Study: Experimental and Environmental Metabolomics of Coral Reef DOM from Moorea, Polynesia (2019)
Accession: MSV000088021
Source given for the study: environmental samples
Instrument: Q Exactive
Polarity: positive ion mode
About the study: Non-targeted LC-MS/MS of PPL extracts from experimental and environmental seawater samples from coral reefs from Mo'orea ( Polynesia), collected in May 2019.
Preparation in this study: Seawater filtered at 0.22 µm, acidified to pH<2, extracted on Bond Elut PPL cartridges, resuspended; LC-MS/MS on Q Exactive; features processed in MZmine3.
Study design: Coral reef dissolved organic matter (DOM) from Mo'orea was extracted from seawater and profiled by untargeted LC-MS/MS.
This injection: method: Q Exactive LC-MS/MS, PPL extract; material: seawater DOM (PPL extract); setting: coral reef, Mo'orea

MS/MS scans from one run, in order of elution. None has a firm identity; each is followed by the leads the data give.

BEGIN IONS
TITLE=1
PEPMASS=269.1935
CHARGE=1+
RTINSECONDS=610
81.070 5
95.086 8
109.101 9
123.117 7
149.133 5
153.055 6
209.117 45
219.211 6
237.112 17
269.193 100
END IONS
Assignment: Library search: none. Formula: undetermined. Fragments with one fitting formula: 149.133 C11H17+, 123.117 C9H15+, 109.101 C8H13+, 95.086 C7H11+, 81.070 C6H9+.

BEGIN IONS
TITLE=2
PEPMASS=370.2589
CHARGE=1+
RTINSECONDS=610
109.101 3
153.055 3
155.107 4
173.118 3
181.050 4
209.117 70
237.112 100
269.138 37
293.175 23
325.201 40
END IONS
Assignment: Best ion formula, uncertain: C20H36NO5+. Confidence 0.58.
Peak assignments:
325.201 C18H29O5+ (loss of C2H7N)
293.175 C17H25O4+ (loss of C3H11NO)
269.138 C14H21O5+
209.117 C12H17O3+

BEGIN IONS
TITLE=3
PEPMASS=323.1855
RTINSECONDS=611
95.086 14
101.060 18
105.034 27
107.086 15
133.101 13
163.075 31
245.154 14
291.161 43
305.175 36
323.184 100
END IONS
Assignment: Best ion formula, uncertain: C18H27O5+. Confidence 0.81.
Peak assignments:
323.184 C18H27O5+ (precursor)
305.175 C18H25O4+ (loss of H2O)
245.154 C16H21O2+ (loss of C2H6O3)
163.075 C10H11O2+
133.101 C10H13+
107.086 C8H11+
105.034 C7H5O+
101.060 C5H9O2+
95.086 C7H11+

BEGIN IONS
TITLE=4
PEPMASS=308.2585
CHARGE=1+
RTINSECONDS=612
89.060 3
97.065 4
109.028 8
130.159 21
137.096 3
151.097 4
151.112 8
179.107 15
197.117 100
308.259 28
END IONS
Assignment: Best ion formula, uncertain: C19H34NO2+. This scan alone may not settle the call. Some main peaks are unassigned, so the spectrum may be mixed.

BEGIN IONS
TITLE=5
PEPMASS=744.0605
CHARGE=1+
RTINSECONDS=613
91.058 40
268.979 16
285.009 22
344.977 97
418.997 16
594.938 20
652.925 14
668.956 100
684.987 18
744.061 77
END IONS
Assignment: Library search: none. Formula: undetermined. Precursor loses C3H9N to 684.987.

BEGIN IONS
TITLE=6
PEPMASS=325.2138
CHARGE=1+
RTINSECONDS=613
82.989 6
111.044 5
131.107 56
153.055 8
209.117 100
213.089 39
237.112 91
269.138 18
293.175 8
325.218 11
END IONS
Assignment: Best ion formula, uncertain: C15H34O5P+. This scan alone may not settle the call. Some main peaks are unassigned, so the spectrum may be mixed.

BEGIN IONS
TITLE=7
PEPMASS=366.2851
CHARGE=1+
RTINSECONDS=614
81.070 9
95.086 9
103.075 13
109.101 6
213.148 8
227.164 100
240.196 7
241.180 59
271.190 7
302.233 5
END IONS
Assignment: Best ion formula, uncertain: C18H40NO6+. This scan alone may not settle the call. Some main peaks are unassigned, so the spectrum may be mixed.

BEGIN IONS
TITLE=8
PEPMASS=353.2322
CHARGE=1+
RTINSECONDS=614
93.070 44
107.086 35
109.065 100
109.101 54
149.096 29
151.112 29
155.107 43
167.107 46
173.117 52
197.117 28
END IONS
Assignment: Ion C20H33O5+, likely [M+H]+ of C20H32O5; structure open. Confidence 0.84.
Peak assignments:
197.117 C11H17O3+
173.117 C9H17O3+
167.107 C10H15O2+
155.107 C9H15O2+
151.112 C10H15O+
149.096 C10H13O+
109.101 C8H13+
109.065 C7H9O+
107.086 C8H11+
93.070 C7H9+

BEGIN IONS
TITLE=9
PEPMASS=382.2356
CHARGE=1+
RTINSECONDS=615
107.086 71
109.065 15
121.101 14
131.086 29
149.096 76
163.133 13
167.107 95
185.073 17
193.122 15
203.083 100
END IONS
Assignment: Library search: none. Ranked ion formulas (unconfirmed): C17H37NO6P+ (100% of fragment height). Fragments with one fitting formula: 167.107 C10H15O2+, 163.133 C8H19O3+, 149.096 C10H13O+, 131.086 C10H11+, 121.101 C9H13+, 109.065 C7H9O+, 107.086 C8H11+.

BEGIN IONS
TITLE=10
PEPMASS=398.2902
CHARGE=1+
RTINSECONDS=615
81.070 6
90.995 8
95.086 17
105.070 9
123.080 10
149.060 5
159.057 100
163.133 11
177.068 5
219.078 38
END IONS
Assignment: Best ion formula, uncertain: C22H40NO5+. Some main peaks are unassigned, so the spectrum may be mixed.

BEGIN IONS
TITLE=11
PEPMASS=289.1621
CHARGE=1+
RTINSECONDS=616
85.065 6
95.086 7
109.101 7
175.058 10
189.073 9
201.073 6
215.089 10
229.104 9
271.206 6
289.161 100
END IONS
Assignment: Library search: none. Ranked ion formulas (unconfirmed): C18H25OS+ (87% of fragment height). Fragments with one fitting formula: 109.101 C8H13+, 95.086 C7H11+, 85.065 C5H9O+.

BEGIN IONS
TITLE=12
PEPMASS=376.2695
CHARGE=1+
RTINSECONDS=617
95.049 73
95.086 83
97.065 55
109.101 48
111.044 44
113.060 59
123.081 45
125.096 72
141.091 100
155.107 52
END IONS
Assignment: Best ion formula, uncertain: C19H38NO6+. Confidence 0.83.
Peak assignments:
155.107 C9H15O2+
141.091 C8H13O2+
125.096 C8H13O+
123.081 C8H11O+
113.060 C6H9O2+
111.044 C6H7O2+
109.101 C8H13+
97.065 C6H9O+
95.086 C7H11+
95.049 C6H7O+

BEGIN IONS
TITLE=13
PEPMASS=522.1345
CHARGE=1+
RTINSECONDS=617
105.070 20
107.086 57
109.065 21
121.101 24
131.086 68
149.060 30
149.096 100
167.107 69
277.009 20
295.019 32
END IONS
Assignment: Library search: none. Formula: undetermined. Fragments with one fitting formula: 167.107 C10H15O2+, 149.096 C10H13O+, 131.086 C10H11+, 121.101 C9H13+, 109.065 C7H9O+, 107.086 C8H11+, 105.070 C8H9+.

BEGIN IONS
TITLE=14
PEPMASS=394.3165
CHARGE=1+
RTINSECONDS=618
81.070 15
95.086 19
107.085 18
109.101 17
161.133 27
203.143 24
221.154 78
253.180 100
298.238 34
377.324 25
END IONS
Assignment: Best ion formula, uncertain: C20H44NO6+. Another ion of the same compound would help confirm this. Confidence 0.59.
Peak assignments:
298.238 C17H32NO3+ (loss of C3H12O3)
203.143 C14H19O+
161.133 C12H17+
109.101 C8H13+
107.085 C8H11+
95.086 C7H11+
81.070 C6H9+

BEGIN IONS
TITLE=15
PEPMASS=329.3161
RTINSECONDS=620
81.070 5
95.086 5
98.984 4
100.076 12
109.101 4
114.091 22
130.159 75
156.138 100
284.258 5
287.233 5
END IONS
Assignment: Best ion formula, uncertain: C19H41N2O2+. The call may need more than this one scan. Confidence 0.59.
Peak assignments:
284.258 C17H34NO2+ (loss of C2H7N)
156.138 C9H18NO+
130.159 C8H20N+
114.091 C6H12NO+
109.101 C8H13+
100.076 C5H10NO+
95.086 C7H11+
81.070 C6H9+

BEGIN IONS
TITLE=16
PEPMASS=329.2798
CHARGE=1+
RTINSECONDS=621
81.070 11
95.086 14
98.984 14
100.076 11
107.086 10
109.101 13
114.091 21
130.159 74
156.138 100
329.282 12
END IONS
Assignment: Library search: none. Ranked ion formulas (unconfirmed): C18H37N2O3+ (88% of fragment height). Fragments with one fitting formula: 156.138 C9H18NO+, 130.159 C8H20N+, 114.091 C6H12NO+, 109.101 C8H13+, 107.086 C8H11+, 100.076 C5H10NO+, 95.086 C7H11+, 81.070 C6H9+.

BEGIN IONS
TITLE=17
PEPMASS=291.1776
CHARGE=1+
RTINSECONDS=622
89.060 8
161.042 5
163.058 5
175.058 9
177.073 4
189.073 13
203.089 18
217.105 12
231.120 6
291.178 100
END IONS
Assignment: Best ion formula, uncertain: C18H27OS+. Confidence 0.90.
Peak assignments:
291.178 C18H27OS+ (precursor)
231.120 C15H19S+ (loss of C3H8O)
217.105 C14H17S+ (loss of C4H10O)
203.089 C13H15S+ (loss of C5H12O)
189.073 C12H13S+
177.073 C11H13S+
175.058 C11H11S+
163.058 C10H11S+
161.042 C10H9S+

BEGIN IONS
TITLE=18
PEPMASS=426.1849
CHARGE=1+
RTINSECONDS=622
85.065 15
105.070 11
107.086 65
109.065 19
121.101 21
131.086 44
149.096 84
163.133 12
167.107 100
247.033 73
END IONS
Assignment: Ion C18H37BrNO5+, likely [M+NH4]+ of C18H33BrO5; structure open. Confidence 0.75.
Peak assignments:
167.107 C10H15O2+
163.133 C8H19O3+
149.096 C10H13O+
131.086 C10H11+
121.101 C9H13+
109.065 C7H9O+
107.086 C8H11+
105.070 C8H9+
85.065 C5H9O+

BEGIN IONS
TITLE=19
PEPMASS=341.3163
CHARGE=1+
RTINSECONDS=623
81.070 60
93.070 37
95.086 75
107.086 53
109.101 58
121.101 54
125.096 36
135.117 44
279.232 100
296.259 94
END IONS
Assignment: Best ion formula, uncertain: C20H41N2O2+. Another ion of the same compound would help confirm this. Confidence 0.88.
Peak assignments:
296.259 C18H34NO2+ (loss of C2H7N)
135.117 C10H15+
125.096 C8H13O+
121.101 C9H13+
109.101 C8H13+
107.086 C8H11+
95.086 C7H11+
93.070 C7H9+
81.070 C6H9+

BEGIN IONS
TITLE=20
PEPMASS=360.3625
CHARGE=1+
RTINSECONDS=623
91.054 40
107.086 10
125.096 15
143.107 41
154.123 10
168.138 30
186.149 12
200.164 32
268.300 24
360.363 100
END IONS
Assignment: The ion is C25H46N+.

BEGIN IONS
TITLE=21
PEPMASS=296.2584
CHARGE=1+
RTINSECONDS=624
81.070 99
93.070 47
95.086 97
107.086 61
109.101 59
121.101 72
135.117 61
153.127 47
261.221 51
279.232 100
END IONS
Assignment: A weak lead: FA 18:2;O amide, C18H33NO2, [M+H]+. Confidence 0.52.
Peak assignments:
279.232 C18H31O2+ (loss of NH3)
261.221 C18H29O+ (loss of H2O + NH3)
153.127 C10H17O+
135.117 C10H15+
121.101 C9H13+
109.101 C8H13+
107.086 C8H11+
95.086 C7H11+
93.070 C7H9+
81.070 C6H9+

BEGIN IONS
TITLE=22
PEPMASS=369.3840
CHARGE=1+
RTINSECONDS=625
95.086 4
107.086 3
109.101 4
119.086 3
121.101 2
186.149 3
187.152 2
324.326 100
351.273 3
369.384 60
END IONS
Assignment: Likely Stearamidopropyl dimethylamine, CCCCCCCCCCCCCCCCCC(=O)NCCCN(C)C or a close isomer (C23H48N2O, [M+H]+). Confidence 0.79.
Candidates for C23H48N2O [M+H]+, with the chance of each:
79% Stearamidopropyl dimethylamine, CCCCCCCCCCCCCCCCCC(=O)NCCCN(C)C
21% not listed
Peak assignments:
369.384 C23H49N2O+ (precursor)
324.326 C21H42NO+ (loss of C2H7N)
95.086 C7H11+

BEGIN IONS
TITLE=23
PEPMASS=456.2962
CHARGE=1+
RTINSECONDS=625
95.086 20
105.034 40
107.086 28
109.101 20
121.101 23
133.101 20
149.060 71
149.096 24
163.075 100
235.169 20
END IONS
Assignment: Ion C24H42NO7+, likely [M+NH4]+ of C24H38O7; structure open. This scan alone may not settle the call. Confidence 0.78.
Peak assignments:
235.169 C15H23O2+
163.075 C10H11O2+
149.096 C10H13O+
149.060 C9H9O2+
133.101 C10H13+
121.101 C9H13+
109.101 C8H13+
107.086 C8H11+
105.034 C7H5O+
95.086 C7H11+

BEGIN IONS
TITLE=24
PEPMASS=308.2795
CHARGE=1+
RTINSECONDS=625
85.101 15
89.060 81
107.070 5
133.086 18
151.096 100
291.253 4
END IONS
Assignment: Tentatively 2-[2-(2-decoxyethoxy)ethoxy]ethanol, CCCCCCCCCCOCCOCCOCCO or a related isomer (C16H34O4, [M+NH4]+). Confidence 0.56.
Candidates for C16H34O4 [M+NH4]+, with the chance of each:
56% 2-[2-(2-decoxyethoxy)ethoxy]ethanol, CCCCCCCCCCOCCOCCOCCO
11% 2-[2-[2-(8-methylnonoxy)ethoxy]ethoxy]ethanol, CC(C)CCCCCCCOCCOCCOCCO
33% not listed
Peak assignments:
151.096 C6H15O4+
107.070 C4H11O3+
85.101 C6H13+

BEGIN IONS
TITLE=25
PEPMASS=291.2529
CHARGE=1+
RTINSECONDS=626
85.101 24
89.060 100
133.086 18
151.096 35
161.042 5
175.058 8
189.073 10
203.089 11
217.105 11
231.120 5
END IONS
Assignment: Tentatively 2-[2-(2-decoxyethoxy)ethoxy]ethanol, CCCCCCCCCCOCCOCCOCCO or a related isomer (C16H34O4, [M+H]+). Class: Organooxygen compounds. Confidence 0.55.
Candidates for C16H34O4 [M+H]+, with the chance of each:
55% 2-[2-(2-decoxyethoxy)ethoxy]ethanol, CCCCCCCCCCOCCOCCOCCO
7% 2-[2-[2-(8-methylnonoxy)ethoxy]ethoxy]ethanol, CC(C)CCCCCCCOCCOCCOCCO
3% 2-[2-[2-(3-methylnonoxy)ethoxy]ethoxy]ethanol, CCCCCCC(C)CCOCCOCCOCCO
3% 2-[2-[2-(7-methylnonoxy)ethoxy]ethoxy]ethanol, CCC(C)CCCCCCOCCOCCOCCO
32% not listed
Peak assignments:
151.096 C6H15O4+
85.101 C6H13+

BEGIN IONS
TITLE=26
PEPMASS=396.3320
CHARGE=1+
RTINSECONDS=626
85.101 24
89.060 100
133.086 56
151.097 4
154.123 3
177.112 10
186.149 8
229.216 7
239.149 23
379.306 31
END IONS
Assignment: Tentatively 2-[2-[2-[2-(2-decoxyethoxy)ethoxy]ethoxy]ethoxy]ethanol, CCCCCCCCCCOCCOCCOCCOCCOCCO or a related isomer (C20H42O6, [M+NH4]+). Confidence 0.50.
Candidates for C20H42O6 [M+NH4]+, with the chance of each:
50% 2-[2-[2-[2-(2-decoxyethoxy)ethoxy]ethoxy]ethoxy]ethanol, CCCCCCCCCCOCCOCCOCCOCCOCCO
6% CCCCC(C)CCCCOCCOCCOCCOCCOCCO
5% CCCCCCC(C)CCOCCOCCOCCOCCOCCO
4% CC(C)CCCCCCCOCCOCCOCCOCCOCCO
4% CCCCCC(C)CCCOCCOCCOCCOCCOCCO
31% not listed
Peak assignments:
379.306 C20H43O6+ (loss of NH3)
239.149 C10H23O6+
186.149 C10H20NO2+
177.112 C8H17O4+
151.097 C6H15O4+
133.086 C6H13O3+
89.060 C4H9O2+
85.101 C6H13+

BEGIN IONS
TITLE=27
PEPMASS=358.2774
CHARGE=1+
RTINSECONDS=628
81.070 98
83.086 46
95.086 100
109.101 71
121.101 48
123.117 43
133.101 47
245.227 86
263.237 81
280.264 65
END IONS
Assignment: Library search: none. Ranked ion formulas (unconfirmed): C20H40NO2S+ (92% of fragment height). Top candidate: [M+H]+ of C20H39NO2S. Assuming C20H40NO2S+: fragment formulas: 280.264 C18H34NO+, 263.237 C18H31O+, 245.227 C18H29+, 133.101 C10H13+, 123.117 C9H15+, 121.101 C9H13+, 109.101 C8H13+, 95.086 C7H11+, 83.086 C6H11+, 81.070 C6H9+.

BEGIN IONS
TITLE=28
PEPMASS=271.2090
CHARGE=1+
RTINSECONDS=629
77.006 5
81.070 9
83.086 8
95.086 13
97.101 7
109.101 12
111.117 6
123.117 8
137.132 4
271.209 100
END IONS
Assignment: Ion C16H31OS+, likely [M+H]+ of C16H30OS; structure open. Confidence 0.88.
Peak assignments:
271.209 C16H31OS+ (precursor)
137.132 C10H17+
123.117 C9H15+
111.117 C8H15+
109.101 C8H13+
97.101 C7H13+
95.086 C7H11+
83.086 C6H11+
81.070 C6H9+
77.006 C2H5OS+

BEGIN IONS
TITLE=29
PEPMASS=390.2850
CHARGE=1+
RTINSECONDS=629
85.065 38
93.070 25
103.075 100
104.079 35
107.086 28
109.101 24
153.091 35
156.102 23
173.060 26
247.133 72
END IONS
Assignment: The ion is C20H40NO6+. This scan alone may not settle the call. Confidence 0.95.
Peak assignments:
173.060 C11H9O2+
156.102 C8H14NO2+
153.091 C9H13O2+
109.101 C8H13+
107.086 C8H11+
103.075 C5H11O2+
93.070 C7H9+
85.065 C5H9O+

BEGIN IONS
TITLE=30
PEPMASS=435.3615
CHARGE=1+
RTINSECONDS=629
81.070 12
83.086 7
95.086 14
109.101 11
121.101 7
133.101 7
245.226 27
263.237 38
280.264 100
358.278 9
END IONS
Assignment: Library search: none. Formula: undetermined. Fragments with one fitting formula: 133.101 C10H13+, 121.101 C9H13+, 109.101 C8H13+, 95.086 C7H11+, 83.086 C6H11+, 81.070 C6H9+.

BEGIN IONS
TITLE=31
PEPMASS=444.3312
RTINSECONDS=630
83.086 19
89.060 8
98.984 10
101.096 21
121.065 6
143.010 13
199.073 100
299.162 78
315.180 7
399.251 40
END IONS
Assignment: Ion C24H46NO6+, likely [M+NH4]+ of C24H42O6; structure open. Some main peaks are unassigned, so the spectrum may be mixed.

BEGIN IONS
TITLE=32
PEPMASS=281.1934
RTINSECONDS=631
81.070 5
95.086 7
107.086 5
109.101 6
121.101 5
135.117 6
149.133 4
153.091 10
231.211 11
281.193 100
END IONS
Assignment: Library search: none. Formula: undetermined. Fragments with one fitting formula: 149.133 C11H17+, 135.117 C10H15+, 121.101 C9H13+, 109.101 C8H13+, 107.086 C8H11+, 95.086 C7H11+, 81.070 C6H9+.

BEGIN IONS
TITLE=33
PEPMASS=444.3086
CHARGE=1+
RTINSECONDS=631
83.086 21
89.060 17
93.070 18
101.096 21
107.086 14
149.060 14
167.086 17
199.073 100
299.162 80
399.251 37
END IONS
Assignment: Ion C20H47NO7P+, likely [M+NH4]+ of C20H43O7P; structure open. This scan alone may not settle the call. Confidence 0.79.
Peak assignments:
399.251 C18H40O7P+ (loss of C2H7N)
299.162 C12H28O6P+
199.073 C6H16O5P+
167.086 C13H11+
149.060 C9H9O2+
107.086 C8H11+
101.096 C6H13O+
93.070 C7H9+
89.060 C4H9O2+
83.086 C6H11+

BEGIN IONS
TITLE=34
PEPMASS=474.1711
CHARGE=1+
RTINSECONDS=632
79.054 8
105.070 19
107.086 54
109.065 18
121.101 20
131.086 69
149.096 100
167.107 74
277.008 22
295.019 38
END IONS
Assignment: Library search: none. Formula: undetermined. Fragments with one fitting formula: 167.107 C10H15O2+, 149.096 C10H13O+, 131.086 C10H11+, 121.101 C9H13+, 109.065 C7H9O+, 107.086 C8H11+, 105.070 C8H9+, 79.054 C6H7+.
